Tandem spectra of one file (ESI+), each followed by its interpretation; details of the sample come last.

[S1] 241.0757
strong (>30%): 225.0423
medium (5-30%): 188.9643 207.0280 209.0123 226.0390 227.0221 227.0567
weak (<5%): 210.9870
Likely siloxane background ion. RT 5.0 min.

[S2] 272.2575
strong (>30%): 254.2472 [C16H32NO+ (loss of H2O)]
medium (5-30%): 244.0776 255.2514 256.2598
weak (<5%): 257.9512
Tentative composition C16H34NO2+. A better scan would help confirm this. RT 5.4 min.

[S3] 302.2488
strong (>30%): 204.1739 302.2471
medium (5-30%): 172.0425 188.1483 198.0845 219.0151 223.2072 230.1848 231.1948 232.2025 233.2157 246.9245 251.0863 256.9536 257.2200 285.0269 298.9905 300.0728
Composition C20H32NO+; not identified further. A better scan would help confirm this. RT 5.1 min.

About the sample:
Mass spectrometer: maXis
Study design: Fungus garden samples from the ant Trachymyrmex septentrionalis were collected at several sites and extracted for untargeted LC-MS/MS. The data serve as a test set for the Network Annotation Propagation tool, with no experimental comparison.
Run type: blank
Method: C18 reversed phase, ESI, maXis Q-TOF
Data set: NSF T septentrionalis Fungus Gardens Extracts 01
